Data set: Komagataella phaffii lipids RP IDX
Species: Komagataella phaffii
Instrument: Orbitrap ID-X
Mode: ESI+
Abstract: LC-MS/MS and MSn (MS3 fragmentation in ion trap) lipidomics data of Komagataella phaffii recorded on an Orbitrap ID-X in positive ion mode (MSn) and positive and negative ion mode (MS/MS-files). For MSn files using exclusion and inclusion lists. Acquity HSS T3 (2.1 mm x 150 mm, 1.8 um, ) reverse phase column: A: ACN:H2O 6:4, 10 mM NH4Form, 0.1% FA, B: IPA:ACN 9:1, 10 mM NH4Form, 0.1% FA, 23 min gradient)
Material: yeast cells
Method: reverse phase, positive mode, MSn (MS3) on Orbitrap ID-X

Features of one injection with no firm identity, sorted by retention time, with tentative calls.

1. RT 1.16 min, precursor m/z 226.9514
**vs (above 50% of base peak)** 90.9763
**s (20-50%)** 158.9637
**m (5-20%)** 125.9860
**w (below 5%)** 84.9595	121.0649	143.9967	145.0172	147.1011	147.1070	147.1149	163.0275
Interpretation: Probably not a sample metabolite as such: salt cluster ion, C3HO4F3Na3+. Estimated probability 0.97.

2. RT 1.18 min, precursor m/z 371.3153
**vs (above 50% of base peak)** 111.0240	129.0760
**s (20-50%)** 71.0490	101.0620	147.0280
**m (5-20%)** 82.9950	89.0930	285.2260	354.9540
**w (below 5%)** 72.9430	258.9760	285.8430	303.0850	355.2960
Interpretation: Ion formula C22H43O4+; adduct and structure open. This scan alone may not settle the call. Some main peaks are unassigned, so the spectrum may be mixed.

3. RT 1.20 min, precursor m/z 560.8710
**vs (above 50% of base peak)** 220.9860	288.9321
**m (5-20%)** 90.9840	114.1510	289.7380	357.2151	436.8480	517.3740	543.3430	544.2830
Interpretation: Likely inorganic or metal-containing ion. Estimated probability 0.65.

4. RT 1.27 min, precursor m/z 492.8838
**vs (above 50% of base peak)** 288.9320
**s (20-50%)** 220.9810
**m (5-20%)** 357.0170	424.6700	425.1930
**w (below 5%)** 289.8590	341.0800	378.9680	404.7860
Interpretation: Likely inorganic or metal-containing ion. Estimated probability 0.65.

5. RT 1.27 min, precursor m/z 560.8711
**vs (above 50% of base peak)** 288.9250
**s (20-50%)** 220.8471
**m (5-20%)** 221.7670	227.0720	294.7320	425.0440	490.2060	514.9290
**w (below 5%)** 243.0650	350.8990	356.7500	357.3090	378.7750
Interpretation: Likely inorganic or metal-containing ion. Estimated probability 0.65.

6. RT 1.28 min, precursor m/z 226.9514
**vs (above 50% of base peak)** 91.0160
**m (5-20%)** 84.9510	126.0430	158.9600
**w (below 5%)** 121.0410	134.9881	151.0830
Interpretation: Likely inorganic or metal-containing ion. This scan alone may not settle the call. Estimated probability 0.78.

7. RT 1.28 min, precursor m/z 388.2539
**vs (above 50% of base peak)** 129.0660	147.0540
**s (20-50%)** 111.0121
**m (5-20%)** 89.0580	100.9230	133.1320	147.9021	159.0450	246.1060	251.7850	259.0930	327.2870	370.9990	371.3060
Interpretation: Ion formula C16H38NO9+; adduct and structure open. This scan alone may not settle the call. Some main peaks are unassigned, so the spectrum may be mixed.

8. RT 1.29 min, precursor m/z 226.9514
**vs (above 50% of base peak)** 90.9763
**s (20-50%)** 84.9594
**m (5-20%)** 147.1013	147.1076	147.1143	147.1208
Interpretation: Likely inorganic or metal-containing ion. This scan alone may not settle the call. Estimated probability 0.78.

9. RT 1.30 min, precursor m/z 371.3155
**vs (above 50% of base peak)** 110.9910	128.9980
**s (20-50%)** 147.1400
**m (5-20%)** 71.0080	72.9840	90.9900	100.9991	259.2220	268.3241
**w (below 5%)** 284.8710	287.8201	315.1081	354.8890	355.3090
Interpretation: Ion formula C22H43O4+; adduct and structure open. This scan alone may not settle the call. Some main peaks are unassigned, so the spectrum may be mixed.

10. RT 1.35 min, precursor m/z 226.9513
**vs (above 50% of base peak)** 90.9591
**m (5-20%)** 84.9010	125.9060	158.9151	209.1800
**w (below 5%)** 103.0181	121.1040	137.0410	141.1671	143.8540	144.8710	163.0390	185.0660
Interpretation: Likely inorganic or metal-containing ion. This scan alone may not settle the call. Estimated probability 0.78.

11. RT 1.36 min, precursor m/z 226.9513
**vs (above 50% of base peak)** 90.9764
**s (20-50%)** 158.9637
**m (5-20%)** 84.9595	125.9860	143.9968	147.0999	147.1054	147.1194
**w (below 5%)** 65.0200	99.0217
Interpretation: Likely inorganic or metal-containing ion. Estimated probability 0.80.

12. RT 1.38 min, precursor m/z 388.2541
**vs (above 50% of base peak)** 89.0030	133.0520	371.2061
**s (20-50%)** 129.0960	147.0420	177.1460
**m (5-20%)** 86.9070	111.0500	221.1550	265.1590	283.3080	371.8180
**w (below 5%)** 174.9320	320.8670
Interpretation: Ion formula C16H38NO9+; adduct and structure open. This scan alone may not settle the call. Some main peaks are unassigned, so the spectrum may be mixed.

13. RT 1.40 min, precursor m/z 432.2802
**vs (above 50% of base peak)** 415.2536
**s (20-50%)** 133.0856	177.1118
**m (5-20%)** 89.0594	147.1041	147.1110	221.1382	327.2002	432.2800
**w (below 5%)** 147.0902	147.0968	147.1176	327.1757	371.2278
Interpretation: Likely Nonaethylene glycol, OCCOCCOCCOCCOCCOCCOCCOCCOCCO (C18H38O10, [M+NH4]+). Estimated probability 0.84.
Annotated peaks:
89.0594 C4H9O2+
133.0856 C6H13O3+
177.1118 C8H17O4+
221.1382 C10H21O5+
327.2002 C14H31O8+
371.2278 C16H35O9+
415.2536 C18H39O10+
432.2800 precursor
Possible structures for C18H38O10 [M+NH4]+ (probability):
Nonaethylene glycol, OCCOCCOCCOCCOCCOCCOCCOCCOCCO, p=0.84
other, p=0.16

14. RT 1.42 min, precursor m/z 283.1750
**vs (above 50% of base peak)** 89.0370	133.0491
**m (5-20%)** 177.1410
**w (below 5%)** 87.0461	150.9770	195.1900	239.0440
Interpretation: Ion formula C12H27O7+; adduct and structure open. This scan alone may not settle the call. Some main peaks are unassigned, so the spectrum may be mixed.

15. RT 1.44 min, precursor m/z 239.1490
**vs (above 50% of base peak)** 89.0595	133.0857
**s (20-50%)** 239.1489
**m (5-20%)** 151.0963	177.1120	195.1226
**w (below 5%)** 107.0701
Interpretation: Likely pentaethylene glycol, OCCOCCOCCOCCOCCO (C10H22O6, [M+H]+). Estimated probability 0.90.
Annotated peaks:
89.0595 C4H9O2+
133.0857 C6H13O3+
151.0963 C6H15O4+
177.1120 C8H17O4+
195.1226 C8H19O5+
239.1489 precursor
Possible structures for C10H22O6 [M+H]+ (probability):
pentaethylene glycol, OCCOCCOCCOCCOCCO, p=0.90
other, p=0.10

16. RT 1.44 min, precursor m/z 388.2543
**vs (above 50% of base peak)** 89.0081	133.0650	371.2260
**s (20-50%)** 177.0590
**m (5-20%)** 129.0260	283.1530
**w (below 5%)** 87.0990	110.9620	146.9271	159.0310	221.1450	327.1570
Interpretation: Likely Octaethylene glycol, OCCOCCOCCOCCOCCOCCOCCOCCO (C16H34O9, [M+NH4]+). Likely class: Organooxygen compounds. This scan alone may not settle the call. Estimated probability 0.85.
Annotated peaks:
133.0650 C9H9O+
371.2260 C16H35O9+
Possible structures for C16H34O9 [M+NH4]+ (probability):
Octaethylene glycol, OCCOCCOCCOCCOCCOCCOCCOCCO, p=0.85
other, p=0.15

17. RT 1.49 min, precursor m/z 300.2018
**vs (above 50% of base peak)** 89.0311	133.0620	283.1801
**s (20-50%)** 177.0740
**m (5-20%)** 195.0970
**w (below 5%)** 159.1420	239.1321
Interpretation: Ion formula C12H30NO7+; adduct and structure open. This scan alone may not settle the call. Some main peaks are unassigned, so the spectrum may be mixed.

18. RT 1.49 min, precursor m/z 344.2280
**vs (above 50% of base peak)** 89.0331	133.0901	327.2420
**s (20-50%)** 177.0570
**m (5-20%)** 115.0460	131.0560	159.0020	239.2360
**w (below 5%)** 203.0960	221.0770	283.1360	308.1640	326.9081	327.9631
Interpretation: Ion formula C14H34NO8+; adduct and structure open. This scan alone may not settle the call. Some main peaks are unassigned, so the spectrum may be mixed.

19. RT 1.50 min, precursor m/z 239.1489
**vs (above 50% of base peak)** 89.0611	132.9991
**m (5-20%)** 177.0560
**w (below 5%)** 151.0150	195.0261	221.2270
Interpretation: Ion formula C10H23O6+; adduct and structure open. This scan alone may not settle the call.

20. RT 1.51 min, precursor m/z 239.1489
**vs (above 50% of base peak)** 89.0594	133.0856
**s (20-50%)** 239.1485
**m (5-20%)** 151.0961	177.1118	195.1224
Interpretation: Likely pentaethylene glycol, OCCOCCOCCOCCOCCO (C10H22O6, [M+H]+). Estimated probability 0.90.
Annotated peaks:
89.0594 C4H9O2+
133.0856 C6H13O3+
151.0961 C6H15O4+
177.1118 C8H17O4+
195.1224 C8H19O5+
239.1485 precursor
Possible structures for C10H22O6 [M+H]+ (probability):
pentaethylene glycol, OCCOCCOCCOCCOCCO, p=0.90
other, p=0.10

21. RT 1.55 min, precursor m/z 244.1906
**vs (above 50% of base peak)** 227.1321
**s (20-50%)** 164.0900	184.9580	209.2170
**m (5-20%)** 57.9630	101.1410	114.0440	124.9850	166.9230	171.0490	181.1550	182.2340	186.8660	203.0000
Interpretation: Ion formula C13H26NO3+; adduct and structure open. This scan alone may not settle the call. Some main peaks are unassigned, so the spectrum may be mixed.

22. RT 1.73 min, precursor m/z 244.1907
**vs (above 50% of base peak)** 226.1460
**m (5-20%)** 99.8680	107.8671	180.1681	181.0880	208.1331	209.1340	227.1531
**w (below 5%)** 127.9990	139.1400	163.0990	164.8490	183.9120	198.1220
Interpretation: Ion formula C13H26NO3+; adduct and structure open. This scan alone may not settle the call. Some main peaks are unassigned, so the spectrum may be mixed.

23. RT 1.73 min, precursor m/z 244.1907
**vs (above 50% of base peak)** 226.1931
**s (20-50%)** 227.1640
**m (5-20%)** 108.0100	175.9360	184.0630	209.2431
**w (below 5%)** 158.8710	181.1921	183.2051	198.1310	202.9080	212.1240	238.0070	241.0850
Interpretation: Tentative composition C13H26NO3+. Some main peaks are unassigned, so the spectrum may be mixed.

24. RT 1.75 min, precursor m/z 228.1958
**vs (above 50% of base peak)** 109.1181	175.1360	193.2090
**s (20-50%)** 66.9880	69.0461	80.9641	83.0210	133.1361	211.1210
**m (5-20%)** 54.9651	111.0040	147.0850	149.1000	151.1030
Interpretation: Tentative composition C13H26NO2+. Some main peaks are unassigned, so the spectrum may be mixed.

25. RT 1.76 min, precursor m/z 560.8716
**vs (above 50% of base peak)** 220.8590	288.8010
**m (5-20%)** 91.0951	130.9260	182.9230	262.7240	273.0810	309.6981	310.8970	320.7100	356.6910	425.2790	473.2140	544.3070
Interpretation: Likely inorganic or metal-containing ion. Estimated probability 0.65.

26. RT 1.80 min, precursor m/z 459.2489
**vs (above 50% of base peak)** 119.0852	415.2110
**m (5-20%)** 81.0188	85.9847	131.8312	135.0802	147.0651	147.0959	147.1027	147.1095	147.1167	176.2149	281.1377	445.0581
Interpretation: Small ions: 147.1167 C11H15+, 147.0651 C6H11O4+, 135.0802 C9H11O+, 119.0852 C9H11+. Ranked ion formulas (unconfirmed): C25H35N2O6+, score 0.35. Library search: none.

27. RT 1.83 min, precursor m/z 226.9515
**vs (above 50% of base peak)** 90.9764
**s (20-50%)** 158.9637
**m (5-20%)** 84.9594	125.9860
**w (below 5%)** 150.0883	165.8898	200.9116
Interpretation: Probably not a sample metabolite as such: salt cluster ion, C3H3O6Na4+. Estimated probability 0.97.

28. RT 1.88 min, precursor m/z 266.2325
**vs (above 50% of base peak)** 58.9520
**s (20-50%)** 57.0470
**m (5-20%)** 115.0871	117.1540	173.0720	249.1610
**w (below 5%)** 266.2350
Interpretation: Ion formula C13H32NO4+; adduct and structure open. This scan alone may not settle the call. Some main peaks are unassigned, so the spectrum may be mixed.

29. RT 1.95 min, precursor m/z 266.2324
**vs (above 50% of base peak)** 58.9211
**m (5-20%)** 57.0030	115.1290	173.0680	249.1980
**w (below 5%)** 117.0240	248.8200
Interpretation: Ion formula C13H32NO4+; adduct and structure open. This scan alone may not settle the call. Some main peaks are unassigned, so the spectrum may be mixed.
